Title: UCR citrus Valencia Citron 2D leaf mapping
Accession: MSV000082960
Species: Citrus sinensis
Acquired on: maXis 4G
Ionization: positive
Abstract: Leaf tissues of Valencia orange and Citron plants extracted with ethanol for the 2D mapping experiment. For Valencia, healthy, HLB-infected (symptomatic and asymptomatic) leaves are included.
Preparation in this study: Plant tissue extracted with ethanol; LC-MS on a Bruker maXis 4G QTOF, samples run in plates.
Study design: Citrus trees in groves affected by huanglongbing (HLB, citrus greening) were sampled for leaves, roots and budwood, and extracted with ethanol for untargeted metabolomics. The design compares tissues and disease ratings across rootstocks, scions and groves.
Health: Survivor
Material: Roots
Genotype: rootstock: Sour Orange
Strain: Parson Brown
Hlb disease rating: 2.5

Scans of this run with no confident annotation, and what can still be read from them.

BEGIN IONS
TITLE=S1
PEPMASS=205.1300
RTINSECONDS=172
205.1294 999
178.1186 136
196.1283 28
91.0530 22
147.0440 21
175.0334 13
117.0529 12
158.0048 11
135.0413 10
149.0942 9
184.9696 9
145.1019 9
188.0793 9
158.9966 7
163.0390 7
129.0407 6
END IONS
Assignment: Ion formula probably C10H18N2NaO+. A better scan would help confirm this. Estimated probability 0.82.
Fragment ions: 205.1294 C10H18N2NaO+ (precursor); 178.1186 C9H17NNaO+ (HCN lost); 149.0942 C10H13O+ (H5N2Na lost); 91.0530 C7H7+ (C3H11N2NaO lost)

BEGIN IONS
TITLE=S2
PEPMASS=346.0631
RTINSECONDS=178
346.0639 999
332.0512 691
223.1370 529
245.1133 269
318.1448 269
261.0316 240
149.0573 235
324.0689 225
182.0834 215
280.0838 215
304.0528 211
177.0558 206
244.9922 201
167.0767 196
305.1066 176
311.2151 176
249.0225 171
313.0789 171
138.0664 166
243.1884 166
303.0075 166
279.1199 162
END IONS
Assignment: Mass differences fit C2H2O to 304.0528. Formula: undetermined. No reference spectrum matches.

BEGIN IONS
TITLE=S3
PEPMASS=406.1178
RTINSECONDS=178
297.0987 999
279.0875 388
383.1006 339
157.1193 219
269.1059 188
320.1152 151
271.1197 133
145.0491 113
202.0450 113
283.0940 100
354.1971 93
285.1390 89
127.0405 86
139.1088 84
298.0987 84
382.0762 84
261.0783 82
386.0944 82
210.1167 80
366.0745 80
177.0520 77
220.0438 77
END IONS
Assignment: Mass differences fit C3H2O3 to 320.1152. Formula: undetermined. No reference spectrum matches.

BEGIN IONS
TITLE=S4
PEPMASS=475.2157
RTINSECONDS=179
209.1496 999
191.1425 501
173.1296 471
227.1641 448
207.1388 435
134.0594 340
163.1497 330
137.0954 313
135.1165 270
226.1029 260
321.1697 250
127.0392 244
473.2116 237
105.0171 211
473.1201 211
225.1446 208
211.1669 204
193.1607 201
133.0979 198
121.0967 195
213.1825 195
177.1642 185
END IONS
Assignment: Ion formula probably C22H35O11+.

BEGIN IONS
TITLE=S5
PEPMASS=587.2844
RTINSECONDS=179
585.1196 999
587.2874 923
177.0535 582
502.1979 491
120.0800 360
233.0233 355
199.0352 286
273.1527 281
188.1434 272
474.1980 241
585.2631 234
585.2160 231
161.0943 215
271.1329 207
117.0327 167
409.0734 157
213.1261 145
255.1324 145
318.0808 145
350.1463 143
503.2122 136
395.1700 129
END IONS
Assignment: Ion C33H39N4O6+, likely [M+H]+ of C33H38N4O6; structure open. A better scan would help confirm this. Estimated probability 0.72.
Fragment ions: 587.2874 C33H39N4O6+ (precursor); 503.2122 C29H31N2O6+ (C4H8N2 lost); 350.1463 C20H20N3O3+; 273.1527 C11H21N4O4+; 255.1324 C12H19N2O4+; 213.1261 C15H17O+; 188.1434 C13H18N+; 177.0535 C10H9O3+; 161.0943 C11H13O+; 120.0800 C8H10N+; 117.0327 C8H5O+

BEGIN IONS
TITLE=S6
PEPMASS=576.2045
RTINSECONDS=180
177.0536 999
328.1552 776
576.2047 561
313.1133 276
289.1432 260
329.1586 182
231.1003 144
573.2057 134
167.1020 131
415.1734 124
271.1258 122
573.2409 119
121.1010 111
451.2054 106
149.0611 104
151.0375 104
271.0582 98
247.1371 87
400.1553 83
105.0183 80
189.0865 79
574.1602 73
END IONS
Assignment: Ion C28H34NO12+, likely [M+H]+ of C28H33NO12; structure open. A better scan would help confirm this. Estimated probability 0.81.
Fragment ions: 576.2047 C28H34NO12+ (precursor); 451.2054 C27H31O6+ (CH3NO6 lost); 415.1734 C23H27O7+ (C5H7NO5 lost); 400.1553 C18H26NO9+ (C10H8O3 lost); 328.1552 C12H26NO9+; 271.0582 C15H11O5+; 231.1003 C14H15O3+; 177.0536 C10H9O3+; 151.0375 C8H7O3+; 121.1010 C9H13+; 105.0183 C3H5O4+

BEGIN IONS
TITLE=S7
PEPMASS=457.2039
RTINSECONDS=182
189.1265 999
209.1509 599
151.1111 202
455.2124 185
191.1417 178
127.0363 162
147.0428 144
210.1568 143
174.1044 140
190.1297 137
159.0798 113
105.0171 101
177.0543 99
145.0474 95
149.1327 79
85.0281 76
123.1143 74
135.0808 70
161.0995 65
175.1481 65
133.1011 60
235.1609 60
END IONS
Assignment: Ion C22H33O10+, likely [M+H]+ of C22H32O10; structure open. Estimated probability 0.90.
Fragment ions: 209.1509 C13H21O2+; 191.1417 C13H19O+; 189.1265 C13H17O+; 177.0543 C10H9O3+; 175.1481 C13H19+; 159.0798 C11H11O+; 151.1111 C10H15O+; 149.1327 C11H17+; 147.0428 C9H7O2+; 145.0474 C6H9O4+; 133.1011 C10H13+; 123.1143 C9H15+; 105.0171 C3H5O4+; 85.0281 C4H5O2+
Structure candidates for C22H32O10 [M+H]+, most likely first: CC1=CC(=O)CC(C)(C)C1C=CC(C)OC1OC(COC(=O)CC(=O)O)C(O)C(O)C1O (in silico): 0.19; other: 0.81

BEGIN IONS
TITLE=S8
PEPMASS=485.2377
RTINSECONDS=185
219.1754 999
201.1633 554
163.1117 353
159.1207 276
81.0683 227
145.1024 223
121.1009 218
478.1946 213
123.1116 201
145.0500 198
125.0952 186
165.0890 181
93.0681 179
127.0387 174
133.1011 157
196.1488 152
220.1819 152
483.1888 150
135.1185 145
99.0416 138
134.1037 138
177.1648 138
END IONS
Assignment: Ion formula probably C24H37O10+.

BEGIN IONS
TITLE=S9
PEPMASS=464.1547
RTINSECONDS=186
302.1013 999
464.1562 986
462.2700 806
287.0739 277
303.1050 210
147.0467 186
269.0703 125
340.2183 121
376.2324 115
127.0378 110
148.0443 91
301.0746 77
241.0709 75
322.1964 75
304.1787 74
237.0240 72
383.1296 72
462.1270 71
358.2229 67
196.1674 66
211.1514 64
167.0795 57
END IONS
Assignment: Mass differences fit C6H10O5 to 302.1013. Formula: undetermined. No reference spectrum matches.

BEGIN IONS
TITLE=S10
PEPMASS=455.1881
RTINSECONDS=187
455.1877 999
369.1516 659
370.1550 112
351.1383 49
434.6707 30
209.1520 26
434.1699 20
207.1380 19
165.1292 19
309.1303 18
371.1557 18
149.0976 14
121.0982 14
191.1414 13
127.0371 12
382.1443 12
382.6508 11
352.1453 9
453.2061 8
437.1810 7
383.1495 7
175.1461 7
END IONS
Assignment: Ion formula probably C20H32NaO10+. Estimated probability 0.69.

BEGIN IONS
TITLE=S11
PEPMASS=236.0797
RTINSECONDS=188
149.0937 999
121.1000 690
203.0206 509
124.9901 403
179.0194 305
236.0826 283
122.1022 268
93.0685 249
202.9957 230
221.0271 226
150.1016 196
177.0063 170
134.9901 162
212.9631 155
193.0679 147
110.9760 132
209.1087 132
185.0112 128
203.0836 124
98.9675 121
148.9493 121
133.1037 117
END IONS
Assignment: Mass differences fit C3H9N to 177.0063. Formula: undetermined. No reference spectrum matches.

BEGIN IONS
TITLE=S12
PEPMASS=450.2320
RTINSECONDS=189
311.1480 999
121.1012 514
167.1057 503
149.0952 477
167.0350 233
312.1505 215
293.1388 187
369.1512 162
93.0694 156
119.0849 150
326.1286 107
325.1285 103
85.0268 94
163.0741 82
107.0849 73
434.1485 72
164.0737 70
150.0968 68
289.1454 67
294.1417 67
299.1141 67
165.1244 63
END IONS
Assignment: Composition C20H36NO10+; not identified further. Estimated probability 0.98.
Fragment ions: 369.1512 C18H25O8+ (C2H11NO2 lost); 167.1057 C10H15O2+; 163.0741 C10H11O2+; 149.0952 C10H13O+; 121.1012 C9H13+; 119.0849 C9H11+; 107.0849 C8H11+; 93.0694 C7H9+; 85.0268 C4H5O2+

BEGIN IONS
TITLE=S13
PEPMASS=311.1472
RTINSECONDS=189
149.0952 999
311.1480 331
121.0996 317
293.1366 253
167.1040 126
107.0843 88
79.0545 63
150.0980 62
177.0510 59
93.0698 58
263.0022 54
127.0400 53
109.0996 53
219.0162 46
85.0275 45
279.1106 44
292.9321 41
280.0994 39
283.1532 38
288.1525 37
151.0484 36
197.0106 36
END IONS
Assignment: Ion C16H23O6+, likely [M+H]+ of C16H22O6; structure open. Estimated probability 0.84.
Fragment ions: 311.1480 C16H23O6+ (precursor); 293.1366 C16H21O5+ (H2O lost); 167.1040 C10H15O2+ (C6H8O4 lost); 149.0952 C10H13O+ (C6H10O5 lost); 121.0996 C9H13+ (C7H10O6 lost); 109.0996 C8H13+; 107.0843 C8H11+; 93.0698 C7H9+; 85.0275 C4H5O2+; 79.0545 C6H7+

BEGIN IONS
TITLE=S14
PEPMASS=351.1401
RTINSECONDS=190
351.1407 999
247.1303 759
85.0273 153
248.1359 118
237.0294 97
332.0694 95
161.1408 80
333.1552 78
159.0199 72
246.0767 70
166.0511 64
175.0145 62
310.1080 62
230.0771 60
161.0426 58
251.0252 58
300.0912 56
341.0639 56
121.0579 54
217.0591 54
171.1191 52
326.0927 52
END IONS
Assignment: Ion formula probably C16H24NaO7+. This ion alone may not settle the call. Estimated probability 0.62.
Fragment ions: 351.1407 C16H24NaO7+ (precursor); 161.0426 C6H9O5+ (C10H15NaO2 lost); 85.0273 C4H5O2+

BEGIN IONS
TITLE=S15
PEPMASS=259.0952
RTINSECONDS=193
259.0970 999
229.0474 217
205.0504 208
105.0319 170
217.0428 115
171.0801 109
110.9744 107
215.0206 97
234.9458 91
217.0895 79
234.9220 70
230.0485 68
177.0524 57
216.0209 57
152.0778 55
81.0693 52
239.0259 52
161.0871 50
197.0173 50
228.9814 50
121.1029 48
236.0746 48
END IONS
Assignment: Ion formula probably C15H15O4+.

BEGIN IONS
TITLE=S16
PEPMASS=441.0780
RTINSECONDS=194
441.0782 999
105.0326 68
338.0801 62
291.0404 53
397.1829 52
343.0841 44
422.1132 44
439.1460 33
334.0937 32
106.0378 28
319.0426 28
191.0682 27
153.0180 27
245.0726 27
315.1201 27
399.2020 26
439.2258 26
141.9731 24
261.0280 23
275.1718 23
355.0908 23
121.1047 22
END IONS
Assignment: Composition C20H18NaO10+; not identified further. This ion alone may not settle the call.

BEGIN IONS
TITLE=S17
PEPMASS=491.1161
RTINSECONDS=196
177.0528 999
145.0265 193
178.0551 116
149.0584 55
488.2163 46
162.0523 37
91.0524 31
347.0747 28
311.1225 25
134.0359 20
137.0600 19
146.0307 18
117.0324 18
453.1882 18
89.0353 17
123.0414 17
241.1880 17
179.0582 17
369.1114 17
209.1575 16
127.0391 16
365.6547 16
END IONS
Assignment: Ion C23H23O12+, likely [M+H]+ of C23H22O12; structure open. Estimated probability 0.85.
Fragment ions: 177.0528 C10H9O3+; 149.0584 C9H9O2+; 145.0265 C9H5O2+

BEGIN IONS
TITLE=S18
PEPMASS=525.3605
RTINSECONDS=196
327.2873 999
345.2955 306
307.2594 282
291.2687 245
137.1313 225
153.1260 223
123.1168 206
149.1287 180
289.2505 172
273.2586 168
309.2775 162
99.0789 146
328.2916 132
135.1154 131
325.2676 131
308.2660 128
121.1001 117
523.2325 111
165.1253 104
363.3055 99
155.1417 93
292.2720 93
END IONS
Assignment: Ion C26H53O10+, likely [M+H]+ of C26H52O10; structure open. Estimated probability 0.72.
Fragment ions: 363.3055 C20H43O5+ (C6H10O5 lost); 345.2955 C20H41O4+ (C6H12O6 lost); 327.2873 C20H39O3+ (C6H14O7 lost); 165.1253 C11H17O+; 155.1417 C10H19O+; 153.1260 C10H17O+; 137.1313 C10H17+; 135.1154 C10H15+; 123.1168 C9H15+; 121.1001 C9H13+; 99.0789 C6H11O+

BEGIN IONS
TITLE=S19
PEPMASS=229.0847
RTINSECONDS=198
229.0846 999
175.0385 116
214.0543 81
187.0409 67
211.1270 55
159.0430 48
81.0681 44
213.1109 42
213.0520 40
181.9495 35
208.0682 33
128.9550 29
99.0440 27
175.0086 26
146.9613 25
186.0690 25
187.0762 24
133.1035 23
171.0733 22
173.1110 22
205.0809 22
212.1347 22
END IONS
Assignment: Ion formula probably C14H13O3+.

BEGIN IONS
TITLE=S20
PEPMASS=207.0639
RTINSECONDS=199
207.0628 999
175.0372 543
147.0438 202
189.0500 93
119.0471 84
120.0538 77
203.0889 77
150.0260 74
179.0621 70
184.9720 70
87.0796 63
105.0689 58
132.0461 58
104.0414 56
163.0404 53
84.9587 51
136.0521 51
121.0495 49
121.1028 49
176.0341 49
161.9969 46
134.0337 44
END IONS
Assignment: Ion C11H11O4+, likely [M+H]+ of C11H10O4; structure open. Estimated probability 0.87.
Fragment ions: 207.0628 C11H11O4+ (precursor); 175.0372 C10H7O3+ (CH4O lost); 147.0438 C9H7O2+ (C2H4O2 lost); 119.0471 C8H7O+ (C3H4O3 lost); 105.0689 C8H9+ (C3H2O4 lost)

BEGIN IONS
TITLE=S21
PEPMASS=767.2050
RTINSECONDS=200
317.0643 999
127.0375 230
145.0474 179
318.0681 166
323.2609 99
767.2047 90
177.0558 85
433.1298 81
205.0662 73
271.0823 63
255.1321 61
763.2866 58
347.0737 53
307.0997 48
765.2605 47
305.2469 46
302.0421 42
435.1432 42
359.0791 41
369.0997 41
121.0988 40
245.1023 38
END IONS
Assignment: Ion C34H39O20+, likely [M+H]+ of C34H38O20; structure open. Estimated probability 0.81.
Fragment ions: 767.2047 C34H39O20+ (precursor); 433.1298 C18H25O12+; 369.0997 C13H21O12+; 359.0791 C11H19O13+; 347.0737 C17H15O8+; 317.0643 C16H13O7+; 307.0997 C12H19O9+; 145.0474 C6H9O4+; 127.0375 C6H7O3+; 121.0988 C9H13+
Structure candidates for C34H38O20 [M+H]+, most likely first: COc1cc(-c2oc3cc(O)cc(O)c3c(=O)c2OC2OC(COC(=O)CC(C)(O)CC(=O)O)C(O)C(O)C2OC2OC(C)C(=O)C(O)C2O)ccc1O (in silico): 0.11; other: 0.89

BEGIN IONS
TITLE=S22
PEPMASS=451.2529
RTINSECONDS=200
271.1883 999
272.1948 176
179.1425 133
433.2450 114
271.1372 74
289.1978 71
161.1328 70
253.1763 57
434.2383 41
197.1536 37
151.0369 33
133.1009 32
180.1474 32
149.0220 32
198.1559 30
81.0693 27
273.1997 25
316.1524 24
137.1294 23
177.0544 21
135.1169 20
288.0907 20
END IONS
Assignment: Ion C21H39O10+, likely [M+H]+ of C21H38O10; structure open. A better scan would help confirm this. Estimated probability 0.90.
Fragment ions: 289.1978 C15H29O5+ (C6H10O5 lost); 271.1883 C15H27O4+ (C6H12O6 lost); 271.1372 C10H23O8+ (C11H16O2 lost); 253.1763 C15H25O3+ (C6H14O7 lost); 179.1425 C12H19O+
